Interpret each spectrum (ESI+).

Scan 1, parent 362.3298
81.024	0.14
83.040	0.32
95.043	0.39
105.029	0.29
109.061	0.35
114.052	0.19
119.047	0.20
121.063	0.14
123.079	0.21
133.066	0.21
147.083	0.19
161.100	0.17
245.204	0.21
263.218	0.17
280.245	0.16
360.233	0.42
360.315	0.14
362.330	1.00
No annotation. Retention time: 4.2 min.

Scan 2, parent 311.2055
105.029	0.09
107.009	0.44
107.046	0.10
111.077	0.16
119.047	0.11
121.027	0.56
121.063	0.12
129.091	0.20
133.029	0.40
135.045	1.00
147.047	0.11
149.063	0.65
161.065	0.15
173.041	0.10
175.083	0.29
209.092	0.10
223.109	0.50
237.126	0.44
By mass alone: 129.091 C7H13O2+. Retention time: 3.0 min.

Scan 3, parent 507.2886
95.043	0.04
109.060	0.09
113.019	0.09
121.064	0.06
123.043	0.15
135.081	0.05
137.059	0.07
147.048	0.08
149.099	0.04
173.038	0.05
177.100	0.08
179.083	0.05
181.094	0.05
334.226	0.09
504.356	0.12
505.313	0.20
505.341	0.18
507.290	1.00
By mass alone: 135.081 C9H11O+, 121.064 C8H9O+. Retention time: 3.5 min.

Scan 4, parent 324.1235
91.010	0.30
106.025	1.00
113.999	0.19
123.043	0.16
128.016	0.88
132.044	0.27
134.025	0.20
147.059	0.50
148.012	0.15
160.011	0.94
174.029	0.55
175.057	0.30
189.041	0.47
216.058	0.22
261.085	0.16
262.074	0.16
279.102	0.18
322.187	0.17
Losses from the precursor: CH3NO to 279.102. Retention time: 2.0 min.

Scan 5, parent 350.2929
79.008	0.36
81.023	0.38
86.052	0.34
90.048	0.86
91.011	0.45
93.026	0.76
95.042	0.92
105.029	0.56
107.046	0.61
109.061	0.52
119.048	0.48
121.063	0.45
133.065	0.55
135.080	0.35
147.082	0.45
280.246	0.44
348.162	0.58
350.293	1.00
By mass alone: 135.080 C9H11O+. Retention time: 3.9 min.

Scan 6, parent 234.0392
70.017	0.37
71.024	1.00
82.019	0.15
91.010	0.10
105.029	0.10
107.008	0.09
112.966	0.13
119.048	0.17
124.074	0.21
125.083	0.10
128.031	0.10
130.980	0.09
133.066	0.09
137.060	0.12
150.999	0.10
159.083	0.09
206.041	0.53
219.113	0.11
By mass alone: 137.060 C8H9O2+, 71.024 C2H3N2O+. Retention time: 3.1 min.

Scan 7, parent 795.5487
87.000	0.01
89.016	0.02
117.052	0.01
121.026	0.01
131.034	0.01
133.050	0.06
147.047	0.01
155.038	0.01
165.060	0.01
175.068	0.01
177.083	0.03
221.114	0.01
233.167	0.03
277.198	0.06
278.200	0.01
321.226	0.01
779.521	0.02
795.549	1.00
By mass alone: 133.050 C5H9O4+, 131.034 C5H7O4+. Retention time: 3.5 min.

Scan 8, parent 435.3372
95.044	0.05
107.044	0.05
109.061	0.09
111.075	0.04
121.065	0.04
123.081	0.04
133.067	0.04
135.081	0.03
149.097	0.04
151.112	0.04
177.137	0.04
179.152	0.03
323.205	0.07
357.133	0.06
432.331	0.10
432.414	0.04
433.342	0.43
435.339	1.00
By mass alone: 151.112 C10H15O+, 135.081 C9H11O+, 123.081 C8H11O+, 121.065 C8H9O+. Retention time: 4.9 min.

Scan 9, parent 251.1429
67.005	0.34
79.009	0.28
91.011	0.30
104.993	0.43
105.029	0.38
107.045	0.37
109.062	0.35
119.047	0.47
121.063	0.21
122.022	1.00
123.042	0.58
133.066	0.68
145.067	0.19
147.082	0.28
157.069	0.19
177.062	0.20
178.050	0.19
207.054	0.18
No confident match or formula. Retention time: 3.3 min.

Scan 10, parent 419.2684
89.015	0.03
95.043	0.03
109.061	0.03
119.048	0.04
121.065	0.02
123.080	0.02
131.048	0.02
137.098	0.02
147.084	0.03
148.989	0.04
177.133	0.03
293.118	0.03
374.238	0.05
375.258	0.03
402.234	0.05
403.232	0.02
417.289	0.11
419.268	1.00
By mass alone: 123.080 C8H11O+, 121.065 C8H9O+. Retention time: 3.7 min.

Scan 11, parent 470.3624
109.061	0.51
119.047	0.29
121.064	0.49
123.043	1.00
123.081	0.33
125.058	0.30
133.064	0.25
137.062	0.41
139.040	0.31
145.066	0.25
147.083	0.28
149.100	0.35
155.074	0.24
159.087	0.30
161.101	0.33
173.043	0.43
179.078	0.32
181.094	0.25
By mass alone: 123.081 C8H11O+. Retention time: 3.2 min.

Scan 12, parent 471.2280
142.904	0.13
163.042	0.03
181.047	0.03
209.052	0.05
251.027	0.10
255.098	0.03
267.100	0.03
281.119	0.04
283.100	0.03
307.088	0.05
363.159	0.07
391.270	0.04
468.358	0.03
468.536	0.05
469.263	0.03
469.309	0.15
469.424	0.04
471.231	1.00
Losses from the precursor: SO3 to 391.270. Retention time: 6.0 min.

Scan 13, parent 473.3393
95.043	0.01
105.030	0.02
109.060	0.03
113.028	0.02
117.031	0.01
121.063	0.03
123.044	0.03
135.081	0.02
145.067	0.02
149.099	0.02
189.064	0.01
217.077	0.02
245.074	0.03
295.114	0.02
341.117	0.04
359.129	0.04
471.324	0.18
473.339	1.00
By mass alone: 135.081 C9H11O+. Retention time: 3.7 min.

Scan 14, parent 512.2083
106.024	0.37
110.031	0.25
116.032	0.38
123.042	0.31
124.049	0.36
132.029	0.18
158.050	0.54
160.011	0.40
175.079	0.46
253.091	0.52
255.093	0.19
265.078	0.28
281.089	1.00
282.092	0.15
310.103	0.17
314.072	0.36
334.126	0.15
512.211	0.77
Unassigned. Retention time: 2.7 min.

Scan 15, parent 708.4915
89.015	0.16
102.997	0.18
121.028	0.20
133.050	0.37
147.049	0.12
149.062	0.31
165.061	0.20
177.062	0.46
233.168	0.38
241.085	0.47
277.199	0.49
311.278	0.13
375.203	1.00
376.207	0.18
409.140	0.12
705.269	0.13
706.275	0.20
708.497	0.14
By mass alone: 133.050 C5H9O4+, 121.028 C7H5O2+. Retention time: 3.5 min.

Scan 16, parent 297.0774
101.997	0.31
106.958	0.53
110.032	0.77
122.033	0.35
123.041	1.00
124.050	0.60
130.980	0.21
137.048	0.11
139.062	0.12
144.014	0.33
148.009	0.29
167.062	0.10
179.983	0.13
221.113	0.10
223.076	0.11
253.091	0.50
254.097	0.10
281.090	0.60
Losses from the precursor: C2H2O3 to 223.076. By mass alone: 139.062 C5H7N4O+. Retention time: 1.6 min.

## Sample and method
Sample origin: Pseudo-nitzschia multistriata
Mass spectrometer: impact HD
Preparation in this study: Cells dried and extracted with methanol; supernatants extracted by C18 solid phase extraction and eluted with methanol. UPLC Kinetex C18 column, Bruker Maxis Impact Q-TOF, ESI positive mode.
Material: culture supernatant (exometabolome)
Extract: methanol; C18 solid phase extraction
Data set: Pseudo-nitzschia multistriata
